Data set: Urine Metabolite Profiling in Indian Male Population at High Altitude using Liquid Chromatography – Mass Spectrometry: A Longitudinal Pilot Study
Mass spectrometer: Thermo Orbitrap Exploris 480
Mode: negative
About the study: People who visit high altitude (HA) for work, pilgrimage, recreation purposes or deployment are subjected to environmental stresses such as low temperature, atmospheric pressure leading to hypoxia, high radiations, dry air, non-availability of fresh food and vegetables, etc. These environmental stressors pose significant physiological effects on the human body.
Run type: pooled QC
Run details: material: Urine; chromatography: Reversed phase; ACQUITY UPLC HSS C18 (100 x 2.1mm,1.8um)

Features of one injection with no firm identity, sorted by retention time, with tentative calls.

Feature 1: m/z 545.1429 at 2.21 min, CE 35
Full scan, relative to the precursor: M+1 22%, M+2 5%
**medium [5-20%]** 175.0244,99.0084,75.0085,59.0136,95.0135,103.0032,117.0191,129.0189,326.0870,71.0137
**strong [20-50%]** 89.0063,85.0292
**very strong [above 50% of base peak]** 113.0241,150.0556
Ranked ion formulas (unconfirmed): C22H29N2O12S-, score 0.41. Small ions: 129.0189 C5H5O4-, 117.0191 C4H5O4-, 113.0241 C5H5O3-, 103.0032 C3H3O4-, 99.0084 C4H3O3-, 95.0135 C5H3O2-, 85.0292 C4H5O2-, 75.0085 C2H3O3-, 71.0137 C3H3O2-, 59.0136 C2H3O2-. Often a marker: 113.0241 (hexuronic acid or hexose fragment); isomers are possible.

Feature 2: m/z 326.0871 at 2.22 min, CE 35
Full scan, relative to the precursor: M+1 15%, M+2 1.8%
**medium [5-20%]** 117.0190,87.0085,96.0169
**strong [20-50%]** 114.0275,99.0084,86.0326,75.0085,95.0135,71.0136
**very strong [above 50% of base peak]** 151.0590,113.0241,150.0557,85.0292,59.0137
Likely Acetaminophen glucuronide, CC(=O)Nc1ccc(OC2OC(C(=O)O)C(O)C(O)C2O)cc1 or a close isomer (C14H17NO8, [M-H]-). Likely class: Organooxygen compounds.
Peaks: m/z 59.0137 C2H3O2-; m/z 71.0136 C3H3O2-; m/z 75.0085 C2H3O3-; m/z 85.0292 C4H5O2-; m/z 87.0085 C3H3O3-; m/z 95.0135 C5H3O2-; m/z 99.0084 C4H3O3-; m/z 113.0241 C5H5O3-; m/z 117.0190 C4H5O4-; m/z 150.0557 C8H8NO2-
Chance of each structure for C14H17NO8 [M-H]-: Acetaminophen glucuronide, CC(=O)Nc1ccc(OC2OC(C(=O)O)C(O)C(O)C2O)cc1, p=0.76; other, p=0.24

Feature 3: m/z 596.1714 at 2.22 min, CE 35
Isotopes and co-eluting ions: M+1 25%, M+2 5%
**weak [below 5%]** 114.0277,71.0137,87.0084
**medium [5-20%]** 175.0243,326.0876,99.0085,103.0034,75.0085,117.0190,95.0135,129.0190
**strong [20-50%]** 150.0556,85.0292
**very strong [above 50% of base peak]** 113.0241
Ranked ion formulas (unconfirmed): C25H30N3O14-, score 0.77. Top candidate: [M-H]- of C25H31N3O14. Assuming C25H30N3O14-: main product ions: 326.0876 C14H16NO8-, 175.0243 C6H7O6-, 150.0556 C8H8NO2-, 129.0190 C5H5O4-, 117.0190 C4H5O4-, 113.0241 C5H5O3-, 103.0034 C3H3O4-, 99.0085 C4H3O3-, 95.0135 C5H3O2-, 85.0292 C4H5O2-, 75.0085 C2H3O3-.

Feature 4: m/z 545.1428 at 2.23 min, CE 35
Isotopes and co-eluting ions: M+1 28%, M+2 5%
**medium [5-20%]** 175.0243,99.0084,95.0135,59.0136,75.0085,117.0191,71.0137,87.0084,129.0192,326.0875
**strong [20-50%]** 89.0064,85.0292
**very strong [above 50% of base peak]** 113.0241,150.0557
Ranked ion formulas (unconfirmed): C22H29N2O12S-, score 0.38. Small ions: 129.0192 C5H5O4-, 117.0191 C4H5O4-, 113.0241 C5H5O3-, 99.0084 C4H3O3-, 95.0135 C5H3O2-, 87.0084 C3H3O3-, 85.0292 C4H5O2-, 75.0085 C2H3O3-, 71.0137 C3H3O2-, 59.0136 C2H3O2-. Often a marker: 113.0241 (hexuronic acid or hexose fragment); isomers are possible.

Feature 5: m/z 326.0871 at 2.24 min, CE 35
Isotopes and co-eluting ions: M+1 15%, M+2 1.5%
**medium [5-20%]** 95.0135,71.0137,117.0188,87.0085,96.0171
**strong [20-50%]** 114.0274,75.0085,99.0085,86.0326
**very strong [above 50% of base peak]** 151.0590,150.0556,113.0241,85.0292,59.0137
Likely Acetaminophen glucuronide, CC(=O)Nc1ccc(OC2OC(C(=O)O)C(O)C(O)C2O)cc1 or a close isomer (C14H17NO8, [M-H]-). Likely class: Organooxygen compounds.
Peaks: m/z 59.0137 C2H3O2-; m/z 71.0137 C3H3O2-; m/z 75.0085 C2H3O3-; m/z 85.0292 C4H5O2-; m/z 87.0085 C3H3O3-; m/z 95.0135 C5H3O2-; m/z 99.0085 C4H3O3-; m/z 113.0241 C5H5O3-; m/z 117.0188 C4H5O4-; m/z 150.0556 C8H8NO2-
Chance of each structure for C14H17NO8 [M-H]-: Acetaminophen glucuronide, CC(=O)Nc1ccc(OC2OC(C(=O)O)C(O)C(O)C2O)cc1, p=0.75; other, p=0.25

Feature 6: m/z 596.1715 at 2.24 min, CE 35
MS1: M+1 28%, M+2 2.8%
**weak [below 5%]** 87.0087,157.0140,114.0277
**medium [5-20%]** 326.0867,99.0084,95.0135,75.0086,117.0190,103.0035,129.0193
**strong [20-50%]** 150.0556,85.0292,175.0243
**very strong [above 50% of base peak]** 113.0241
Ranked ion formulas (unconfirmed): C25H30N3O14-, score 0.78. Top candidate: [M-H]- of C25H31N3O14. Assuming C25H30N3O14-: fragment formulas: 326.0867 C14H16NO8-, 175.0243 C6H7O6-, 157.0140 C6H5O5-, 150.0556 C8H8NO2-, 129.0193 C5H5O4-, 117.0190 C4H5O4-, 113.0241 C5H5O3-, 103.0035 C3H3O4-, 99.0084 C4H3O3-, 95.0135 C5H3O2-, 87.0087 C3H3O3-, 85.0292 C4H5O2-, 75.0086 C2H3O3-.

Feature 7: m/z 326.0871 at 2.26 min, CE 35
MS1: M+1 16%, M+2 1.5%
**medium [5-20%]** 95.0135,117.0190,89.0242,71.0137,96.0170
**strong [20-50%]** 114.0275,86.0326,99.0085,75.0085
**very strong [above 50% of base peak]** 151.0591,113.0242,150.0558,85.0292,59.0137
Likely Acetaminophen glucuronide, CC(=O)Nc1ccc(OC2OC(C(=O)O)C(O)C(O)C2O)cc1 or a close isomer (C14H17NO8, [M-H]-). Likely class: Organooxygen compounds.
Peaks: m/z 59.0137 C2H3O2-; m/z 71.0137 C3H3O2-; m/z 75.0085 C2H3O3-; m/z 85.0292 C4H5O2-; m/z 89.0242 C3H5O3-; m/z 95.0135 C5H3O2-; m/z 99.0085 C4H3O3-; m/z 113.0242 C5H5O3-; m/z 117.0190 C4H5O4-; m/z 150.0558 C8H8NO2-
Chance of each structure for C14H17NO8 [M-H]-: Acetaminophen glucuronide, CC(=O)Nc1ccc(OC2OC(C(=O)O)C(O)C(O)C2O)cc1, p=0.76; other, p=0.24

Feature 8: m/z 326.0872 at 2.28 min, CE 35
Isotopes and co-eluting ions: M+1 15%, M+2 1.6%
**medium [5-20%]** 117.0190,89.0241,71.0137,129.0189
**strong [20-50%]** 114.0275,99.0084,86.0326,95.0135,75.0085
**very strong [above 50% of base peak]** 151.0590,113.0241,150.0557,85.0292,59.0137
Likely Acetaminophen glucuronide, CC(=O)Nc1ccc(OC2OC(C(=O)O)C(O)C(O)C2O)cc1 or a close isomer (C14H17NO8, [M-H]-). Likely class: Organooxygen compounds.
Peaks: m/z 59.0137 C2H3O2-; m/z 71.0137 C3H3O2-; m/z 75.0085 C2H3O3-; m/z 85.0292 C4H5O2-; m/z 89.0241 C3H5O3-; m/z 95.0135 C5H3O2-; m/z 99.0084 C4H3O3-; m/z 113.0241 C5H5O3-; m/z 117.0190 C4H5O4-; m/z 129.0189 C5H5O4-; m/z 150.0557 C8H8NO2-
Chance of each structure for C14H17NO8 [M-H]-: Acetaminophen glucuronide, CC(=O)Nc1ccc(OC2OC(C(=O)O)C(O)C(O)C2O)cc1, p=0.76; other, p=0.24

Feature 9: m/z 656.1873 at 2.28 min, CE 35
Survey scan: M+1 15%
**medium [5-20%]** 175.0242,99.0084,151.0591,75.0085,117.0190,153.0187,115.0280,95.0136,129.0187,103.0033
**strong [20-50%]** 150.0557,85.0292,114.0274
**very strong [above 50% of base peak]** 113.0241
Small ions: 153.0187 C7H5O4-, 129.0187 C5H5O4-, 117.0190 C4H5O4-, 113.0241 C5H5O3-, 103.0033 C3H3O4-, 99.0084 C4H3O3-, 95.0136 C5H3O2-, 85.0292 C4H5O2-, 75.0085 C2H3O3-. Often a marker: 113.0241 (hexuronic acid or hexose fragment); isomers are possible.

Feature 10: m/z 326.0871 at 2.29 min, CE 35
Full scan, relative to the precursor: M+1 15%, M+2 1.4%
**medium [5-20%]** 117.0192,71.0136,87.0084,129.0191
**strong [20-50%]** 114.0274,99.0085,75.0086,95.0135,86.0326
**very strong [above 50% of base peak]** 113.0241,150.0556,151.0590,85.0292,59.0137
Likely Acetaminophen glucuronide, CC(=O)Nc1ccc(OC2OC(C(=O)O)C(O)C(O)C2O)cc1 or a close isomer (C14H17NO8, [M-H]-). Likely class: Organooxygen compounds.
Peaks: m/z 59.0137 C2H3O2-; m/z 71.0136 C3H3O2-; m/z 75.0086 C2H3O3-; m/z 85.0292 C4H5O2-; m/z 87.0084 C3H3O3-; m/z 95.0135 C5H3O2-; m/z 99.0085 C4H3O3-; m/z 113.0241 C5H5O3-; m/z 117.0192 C4H5O4-; m/z 129.0191 C5H5O4-; m/z 150.0556 C8H8NO2-
Chance of each structure for C14H17NO8 [M-H]-: Acetaminophen glucuronide, CC(=O)Nc1ccc(OC2OC(C(=O)O)C(O)C(O)C2O)cc1, p=0.76; other, p=0.24

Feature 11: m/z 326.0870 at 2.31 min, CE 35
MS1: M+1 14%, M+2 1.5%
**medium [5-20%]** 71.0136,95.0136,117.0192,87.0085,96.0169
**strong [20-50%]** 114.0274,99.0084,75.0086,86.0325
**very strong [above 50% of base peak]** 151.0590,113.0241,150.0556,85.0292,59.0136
Likely Acetaminophen glucuronide, CC(=O)Nc1ccc(OC2OC(C(=O)O)C(O)C(O)C2O)cc1 or a close isomer (C14H17NO8, [M-H]-). Likely class: Organooxygen compounds.
Peaks: m/z 59.0136 C2H3O2-; m/z 71.0136 C3H3O2-; m/z 75.0086 C2H3O3-; m/z 85.0292 C4H5O2-; m/z 87.0085 C3H3O3-; m/z 95.0136 C5H3O2-; m/z 99.0084 C4H3O3-; m/z 113.0241 C5H5O3-; m/z 117.0192 C4H5O4-; m/z 150.0556 C8H8NO2-
Chance of each structure for C14H17NO8 [M-H]-: Acetaminophen glucuronide, CC(=O)Nc1ccc(OC2OC(C(=O)O)C(O)C(O)C2O)cc1, p=0.76; other, p=0.24

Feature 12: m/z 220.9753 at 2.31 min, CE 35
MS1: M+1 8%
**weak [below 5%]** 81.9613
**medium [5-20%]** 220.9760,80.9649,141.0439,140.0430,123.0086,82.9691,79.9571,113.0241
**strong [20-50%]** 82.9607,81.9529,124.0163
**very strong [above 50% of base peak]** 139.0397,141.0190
Likely formula C6H6O7S ([M-H]-, ion C6H5O7S-). Some main peaks are unassigned, so the spectrum may be mixed.

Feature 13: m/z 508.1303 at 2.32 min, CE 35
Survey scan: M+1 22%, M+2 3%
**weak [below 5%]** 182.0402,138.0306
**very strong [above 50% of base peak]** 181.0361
Ranked ion formulas (unconfirmed): C27H21F3N3O2S-, score 0.58. Top candidate: [M-H]- of C27H22F3N3O2S.

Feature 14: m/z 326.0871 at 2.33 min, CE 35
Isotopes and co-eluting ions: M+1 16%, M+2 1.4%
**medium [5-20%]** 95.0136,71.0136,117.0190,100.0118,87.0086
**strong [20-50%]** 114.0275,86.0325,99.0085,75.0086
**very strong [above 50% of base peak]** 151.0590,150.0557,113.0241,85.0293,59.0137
Likely Acetaminophen glucuronide, CC(=O)Nc1ccc(OC2OC(C(=O)O)C(O)C(O)C2O)cc1 or a close isomer (C14H17NO8, [M-H]-). Likely class: Organooxygen compounds.
Peaks: m/z 59.0137 C2H3O2-; m/z 71.0136 C3H3O2-; m/z 75.0086 C2H3O3-; m/z 85.0293 C4H5O2-; m/z 87.0086 C3H3O3-; m/z 95.0136 C5H3O2-; m/z 99.0085 C4H3O3-; m/z 113.0241 C5H5O3-; m/z 117.0190 C4H5O4-; m/z 150.0557 C8H8NO2-
Chance of each structure for C14H17NO8 [M-H]-: Acetaminophen glucuronide, CC(=O)Nc1ccc(OC2OC(C(=O)O)C(O)C(O)C2O)cc1, p=0.76; other, p=0.24

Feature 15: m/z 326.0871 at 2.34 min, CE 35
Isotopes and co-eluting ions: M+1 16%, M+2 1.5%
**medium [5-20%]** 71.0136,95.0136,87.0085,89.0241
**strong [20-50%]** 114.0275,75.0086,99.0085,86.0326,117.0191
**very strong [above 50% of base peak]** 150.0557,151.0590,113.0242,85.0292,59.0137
Likely Acetaminophen glucuronide, CC(=O)Nc1ccc(OC2OC(C(=O)O)C(O)C(O)C2O)cc1 or a close isomer (C14H17NO8, [M-H]-). Likely class: Organooxygen compounds.
Peaks: m/z 59.0137 C2H3O2-; m/z 71.0136 C3H3O2-; m/z 75.0086 C2H3O3-; m/z 85.0292 C4H5O2-; m/z 87.0085 C3H3O3-; m/z 89.0241 C3H5O3-; m/z 95.0136 C5H3O2-; m/z 99.0085 C4H3O3-; m/z 113.0242 C5H5O3-; m/z 117.0191 C4H5O4-; m/z 150.0557 C8H8NO2-
Chance of each structure for C14H17NO8 [M-H]-: Acetaminophen glucuronide, CC(=O)Nc1ccc(OC2OC(C(=O)O)C(O)C(O)C2O)cc1, p=0.76; other, p=0.24
